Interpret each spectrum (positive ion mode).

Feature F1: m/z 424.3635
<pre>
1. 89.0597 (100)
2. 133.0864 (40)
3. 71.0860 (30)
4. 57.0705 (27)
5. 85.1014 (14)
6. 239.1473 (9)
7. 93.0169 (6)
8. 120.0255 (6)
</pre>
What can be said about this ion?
Tentatively Laureth-5, CCCCCCCCCCCCOCCOCCOCCOCCOCCO or a related isomer (C22H46O6, [M+NH4]+). Likely class: Organooxygen compounds. Retention 641 s.
Possible structures for C22H46O6 [M+NH4]+ (probability): Laureth-5, CCCCCCCCCCCCOCCOCCOCCOCCOCCO 0.51; CCCCCC(C)CCCCCOCCOCCOCCOCCOCCO 0.07; CCCCCCCCC(C)CCOCCOCCOCCOCCOCCO 0.06; CCCCCCC(C)CCCCOCCOCCOCCOCCOCCO 0.03; other 0.33
Peak assignments: 57.0705 = C4H9+; 71.0860 = C5H11+; 85.1014 = C6H13+

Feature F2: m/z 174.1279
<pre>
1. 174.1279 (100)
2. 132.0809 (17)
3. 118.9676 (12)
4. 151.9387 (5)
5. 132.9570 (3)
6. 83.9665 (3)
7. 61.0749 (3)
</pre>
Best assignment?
Likely formula C12H15N ([M+H]+, ion C12H16N+). Retention 188 s.

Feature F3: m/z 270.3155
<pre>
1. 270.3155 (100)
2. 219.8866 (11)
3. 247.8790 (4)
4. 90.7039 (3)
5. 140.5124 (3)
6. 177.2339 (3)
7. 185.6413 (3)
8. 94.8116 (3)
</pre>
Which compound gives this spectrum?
Tentative composition C18H40N+. This scan alone may not settle the call. Retention 834 s.

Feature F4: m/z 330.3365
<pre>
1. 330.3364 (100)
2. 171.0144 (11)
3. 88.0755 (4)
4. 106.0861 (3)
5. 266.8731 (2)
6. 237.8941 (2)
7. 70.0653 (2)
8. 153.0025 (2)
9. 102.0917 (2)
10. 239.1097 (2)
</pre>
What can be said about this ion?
Composition C20H44NO2+; not identified further. Retention 153 s.

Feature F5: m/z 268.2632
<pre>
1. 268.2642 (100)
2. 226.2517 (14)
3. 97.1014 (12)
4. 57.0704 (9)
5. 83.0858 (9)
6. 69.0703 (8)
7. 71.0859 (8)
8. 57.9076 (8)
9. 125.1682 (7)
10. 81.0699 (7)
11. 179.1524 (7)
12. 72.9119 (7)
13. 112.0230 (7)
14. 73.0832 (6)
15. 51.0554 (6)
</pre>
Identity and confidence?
Composition C17H34NO+; not identified further. Retention 623 s.

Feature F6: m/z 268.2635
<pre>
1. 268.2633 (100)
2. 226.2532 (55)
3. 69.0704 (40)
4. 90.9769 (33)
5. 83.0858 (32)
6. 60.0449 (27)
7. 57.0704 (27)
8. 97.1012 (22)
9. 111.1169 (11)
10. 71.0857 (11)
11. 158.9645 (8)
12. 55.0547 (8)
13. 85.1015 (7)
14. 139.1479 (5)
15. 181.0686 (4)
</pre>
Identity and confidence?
Tentative composition C17H34NO+. Retention 831 s.
Peak assignments: 55.0547 = C4H7+; 57.0704 = C4H9+; 60.0449 = C2H6NO+; 69.0704 = C5H9+; 71.0857 = C5H11+; 83.0858 = C6H11+; 85.1015 = C6H13+; 97.1012 = C7H13+; 111.1169 = C8H15+; 139.1479 = C10H19+; 226.2532 = C15H32N+ loss of C2H2O; 268.2633 = C17H34NO+ precursor

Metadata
Acquired on: Q Exactive
This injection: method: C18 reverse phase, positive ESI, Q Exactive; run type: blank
Dataset: ABX 3D Mouse Plates 17-21
Accession: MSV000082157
